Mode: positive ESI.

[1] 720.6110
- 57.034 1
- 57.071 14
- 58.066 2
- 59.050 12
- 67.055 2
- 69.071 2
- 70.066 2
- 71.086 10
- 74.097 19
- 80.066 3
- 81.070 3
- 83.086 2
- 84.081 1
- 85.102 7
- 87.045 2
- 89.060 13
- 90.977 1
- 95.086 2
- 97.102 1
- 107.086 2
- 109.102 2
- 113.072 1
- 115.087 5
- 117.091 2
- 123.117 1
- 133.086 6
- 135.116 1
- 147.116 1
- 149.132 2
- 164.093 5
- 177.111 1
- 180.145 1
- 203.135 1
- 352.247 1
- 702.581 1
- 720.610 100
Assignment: Small ions: 164.093 C7H10N5+, 117.091 C6H13O2+, 115.087 C5H11N2O+, 109.102 C8H13+, 107.086 C8H11+, 97.102 C7H13+, 95.086 C7H11+, 89.060 C4H9O2+, 87.045 C4H7O2+, 85.102 C6H13+, 84.081 C5H10N+, 81.070 C6H9+, 74.097 C4H12N+, 70.066 C4H8N+, 67.055 C5H7+, 57.034 C3H5O+. Possible markers: 89.060 (polyethylene glycol unit). It comes off at 796 s.

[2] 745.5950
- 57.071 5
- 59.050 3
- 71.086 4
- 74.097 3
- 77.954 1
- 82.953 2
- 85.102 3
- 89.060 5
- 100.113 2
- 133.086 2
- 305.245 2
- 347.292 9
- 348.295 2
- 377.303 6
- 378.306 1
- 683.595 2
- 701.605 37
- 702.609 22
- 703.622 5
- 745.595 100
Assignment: Losses from the precursor: CO2 to 701.605. Small ions: 100.113 C6H14N+, 89.060 C4H9O2+, 85.102 C6H13+. It comes off at 804 s.

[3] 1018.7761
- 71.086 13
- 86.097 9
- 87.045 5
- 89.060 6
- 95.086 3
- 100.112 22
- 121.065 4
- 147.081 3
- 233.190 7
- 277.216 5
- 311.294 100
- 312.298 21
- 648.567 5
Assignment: Small ions: 100.112 C6H14N+, 89.060 C4H9O2+, 86.097 C5H12N+. It comes off at 799 s.

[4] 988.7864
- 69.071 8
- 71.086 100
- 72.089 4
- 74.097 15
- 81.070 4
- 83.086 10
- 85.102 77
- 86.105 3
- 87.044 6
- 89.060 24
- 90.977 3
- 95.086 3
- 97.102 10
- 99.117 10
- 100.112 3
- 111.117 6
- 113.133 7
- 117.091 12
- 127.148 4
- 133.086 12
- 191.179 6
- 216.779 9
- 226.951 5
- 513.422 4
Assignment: Small ions: 117.091 C6H13O2+, 113.133 C8H17+, 111.117 C8H15+, 99.117 C7H15+, 97.102 C7H13+, 89.060 C4H9O2+, 87.044 C4H7O2+, 85.102 C6H13+, 83.086 C6H11+, 74.097 C4H12N+. Possible markers: 89.060 (polyethylene glycol unit). It comes off at 798 s.

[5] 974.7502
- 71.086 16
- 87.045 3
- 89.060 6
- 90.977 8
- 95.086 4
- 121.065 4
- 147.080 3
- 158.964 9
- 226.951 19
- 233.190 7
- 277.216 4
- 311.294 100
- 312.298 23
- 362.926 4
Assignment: Ion formula probably C54H104NO13+. The call may need more than this one scan. It comes off at 804 s.
Assigned peaks: 71.086 = C5H11+; 121.065 = C8H9O+; 233.190 = C16H25O+; 311.294 = C20H39O2+

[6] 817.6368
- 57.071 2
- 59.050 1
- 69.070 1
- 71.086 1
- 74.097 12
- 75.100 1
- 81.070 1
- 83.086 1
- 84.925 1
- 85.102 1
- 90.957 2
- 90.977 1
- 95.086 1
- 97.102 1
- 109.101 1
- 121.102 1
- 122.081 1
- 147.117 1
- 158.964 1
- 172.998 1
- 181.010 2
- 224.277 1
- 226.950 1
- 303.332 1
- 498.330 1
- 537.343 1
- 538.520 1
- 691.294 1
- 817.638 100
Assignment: Small ions: 122.081 C4H12NO3+, 109.101 C8H13+, 97.102 C7H13+, 95.086 C7H11+, 81.070 C6H9+, 69.070 C5H9+. It comes off at 799 s.

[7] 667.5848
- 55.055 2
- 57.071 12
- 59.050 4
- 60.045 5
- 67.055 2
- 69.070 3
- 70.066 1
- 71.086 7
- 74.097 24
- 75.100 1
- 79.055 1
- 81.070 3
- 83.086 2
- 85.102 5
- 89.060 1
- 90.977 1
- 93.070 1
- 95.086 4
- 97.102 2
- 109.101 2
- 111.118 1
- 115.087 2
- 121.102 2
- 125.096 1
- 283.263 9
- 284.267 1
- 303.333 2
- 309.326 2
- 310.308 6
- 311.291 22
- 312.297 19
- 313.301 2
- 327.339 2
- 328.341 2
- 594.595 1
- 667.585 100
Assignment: Small ions: 125.096 C8H13O+, 115.087 C5H11N2O+, 109.101 C8H13+, 97.102 C7H13+, 83.086 C6H11+, 81.070 C6H9+, 70.066 C4H8N+, 69.070 C5H9+, 67.055 C5H7+, 55.055 C4H7+. It comes off at 807 s.

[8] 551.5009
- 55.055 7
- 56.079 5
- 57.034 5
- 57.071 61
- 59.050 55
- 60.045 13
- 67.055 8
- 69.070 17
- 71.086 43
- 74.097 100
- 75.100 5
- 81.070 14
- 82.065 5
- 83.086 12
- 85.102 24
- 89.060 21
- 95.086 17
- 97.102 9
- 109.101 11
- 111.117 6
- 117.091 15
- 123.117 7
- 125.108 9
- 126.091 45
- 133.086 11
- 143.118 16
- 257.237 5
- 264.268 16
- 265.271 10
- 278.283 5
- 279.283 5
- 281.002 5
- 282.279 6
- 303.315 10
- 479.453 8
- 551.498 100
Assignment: Small ions: 143.118 C7H15N2O+, 126.091 C7H12NO+, 125.108 C7H13N2+, 117.091 C6H13O2+, 111.117 C8H15+, 109.101 C8H13+, 97.102 C7H13+, 95.086 C7H11+, 89.060 C4H9O2+, 85.102 C6H13+, 83.086 C6H11+, 82.065 C5H8N+, 81.070 C6H9+, 69.070 C5H9+, 60.045 C2H6NO+, 55.055 C4H7+. Possible markers: 89.060 (polyethylene glycol unit). It comes off at 801 s.

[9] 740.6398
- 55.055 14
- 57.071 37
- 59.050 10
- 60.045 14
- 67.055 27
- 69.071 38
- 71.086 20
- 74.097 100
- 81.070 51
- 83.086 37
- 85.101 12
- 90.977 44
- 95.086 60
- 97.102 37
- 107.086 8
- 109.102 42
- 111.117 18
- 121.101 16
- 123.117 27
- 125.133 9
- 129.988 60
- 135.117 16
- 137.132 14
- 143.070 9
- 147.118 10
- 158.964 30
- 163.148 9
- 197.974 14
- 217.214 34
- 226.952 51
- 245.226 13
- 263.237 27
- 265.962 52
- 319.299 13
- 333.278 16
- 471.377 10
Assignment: Small ions: 163.148 C12H19+, 143.070 C7H11O3+, 125.133 C9H17+, 111.117 C8H15+, 109.102 C8H13+, 107.086 C8H11+, 97.102 C7H13+, 95.086 C7H11+, 85.101 C6H13+, 83.086 C6H11+, 60.045 C2H6NO+. It comes off at 806 s.

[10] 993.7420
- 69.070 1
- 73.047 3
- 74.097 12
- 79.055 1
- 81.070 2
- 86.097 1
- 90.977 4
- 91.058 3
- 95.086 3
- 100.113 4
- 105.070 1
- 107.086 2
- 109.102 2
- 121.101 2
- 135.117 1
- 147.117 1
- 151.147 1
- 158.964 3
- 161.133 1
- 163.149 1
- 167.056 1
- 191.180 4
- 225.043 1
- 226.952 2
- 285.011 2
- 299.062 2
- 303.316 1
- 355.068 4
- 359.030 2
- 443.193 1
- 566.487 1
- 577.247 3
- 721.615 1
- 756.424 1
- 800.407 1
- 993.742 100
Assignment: Small ions: 163.149 C12H19+, 161.133 C12H17+, 109.102 C8H13+, 107.086 C8H11+, 105.070 C8H9+, 95.086 C7H11+, 86.097 C5H12N+, 81.070 C6H9+, 69.070 C5H9+. It comes off at 798 s.

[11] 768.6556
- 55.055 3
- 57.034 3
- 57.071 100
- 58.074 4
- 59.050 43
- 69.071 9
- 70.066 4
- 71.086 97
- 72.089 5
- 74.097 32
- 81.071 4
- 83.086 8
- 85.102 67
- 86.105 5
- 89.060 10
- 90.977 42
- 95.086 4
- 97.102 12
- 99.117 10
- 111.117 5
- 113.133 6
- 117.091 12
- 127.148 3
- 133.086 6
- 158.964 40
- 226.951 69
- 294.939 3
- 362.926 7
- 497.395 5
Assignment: Small ions: 117.091 C6H13O2+, 113.133 C8H17+, 111.117 C8H15+, 99.117 C7H15+, 97.102 C7H13+, 89.060 C4H9O2+, 85.102 C6H13+, 83.086 C6H11+. It comes off at 801 s.

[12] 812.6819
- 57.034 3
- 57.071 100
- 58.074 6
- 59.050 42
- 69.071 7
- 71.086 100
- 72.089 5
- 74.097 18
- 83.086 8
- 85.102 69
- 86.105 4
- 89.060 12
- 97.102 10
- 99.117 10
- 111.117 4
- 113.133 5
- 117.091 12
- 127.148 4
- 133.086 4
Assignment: Small ions: 117.091 C6H13O2+, 99.117 C7H15+, 97.102 C7H13+, 89.060 C4H9O2+, 85.102 C6H13+. It comes off at 804 s.

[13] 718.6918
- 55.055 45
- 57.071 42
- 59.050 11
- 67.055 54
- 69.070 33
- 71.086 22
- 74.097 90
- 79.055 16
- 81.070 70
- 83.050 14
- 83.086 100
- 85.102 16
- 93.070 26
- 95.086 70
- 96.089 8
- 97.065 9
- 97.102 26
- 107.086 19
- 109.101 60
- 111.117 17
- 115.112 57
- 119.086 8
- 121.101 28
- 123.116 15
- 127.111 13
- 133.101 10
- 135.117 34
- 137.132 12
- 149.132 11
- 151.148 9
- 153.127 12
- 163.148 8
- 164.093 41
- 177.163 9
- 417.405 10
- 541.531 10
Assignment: Small ions: 164.093 C7H10N5+, 163.148 C12H19+, 151.148 C11H19+, 149.132 C11H17+, 137.132 C10H17+, 127.111 C8H15O+, 119.086 C9H11+, 115.112 C7H15O+, 111.117 C8H15+, 109.101 C8H13+, 107.086 C8H11+, 97.102 C7H13+, 97.065 C6H9O+, 95.086 C7H11+, 93.070 C7H9+, 85.102 C6H13+, 83.086 C6H11+, 83.050 C5H7O+, 81.070 C6H9+, 79.055 C6H7+, 69.070 C5H9+, 59.050 C3H7O+. It comes off at 807 s.

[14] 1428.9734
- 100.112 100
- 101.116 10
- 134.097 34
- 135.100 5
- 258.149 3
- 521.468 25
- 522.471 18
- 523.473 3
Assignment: Small ions: 134.097 C9H12N+, 100.112 C6H14N+. It comes off at 807 s.

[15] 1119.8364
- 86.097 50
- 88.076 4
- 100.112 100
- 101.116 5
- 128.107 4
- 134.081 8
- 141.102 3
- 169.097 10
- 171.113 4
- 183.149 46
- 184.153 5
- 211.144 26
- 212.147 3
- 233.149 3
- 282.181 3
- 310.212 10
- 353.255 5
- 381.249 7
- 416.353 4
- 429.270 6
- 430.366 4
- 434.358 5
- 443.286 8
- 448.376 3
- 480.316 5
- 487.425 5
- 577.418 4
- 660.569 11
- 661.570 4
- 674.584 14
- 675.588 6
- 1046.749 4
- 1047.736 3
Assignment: Small ions: 169.097 C8H13N2O2+, 134.081 C5H12NO3+, 100.112 C6H14N+, 86.097 C5H12N+. Possible markers: 86.097 (leucine or isoleucine immonium). It comes off at 810 s.

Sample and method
Source given for the study: environmental samples
Acquired on: Q Exactive HF
Study design: Non-targeted LC-MS/MS profiling of the soil metabolome from a forest, sampled. The runs are soil samples with blanks and pooled QC; no treatment groups are defined.
Preparation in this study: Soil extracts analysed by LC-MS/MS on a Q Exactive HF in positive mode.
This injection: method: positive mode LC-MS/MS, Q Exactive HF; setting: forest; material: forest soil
Project: Tuebingen Forest Soil Meta-Metabolome
Repository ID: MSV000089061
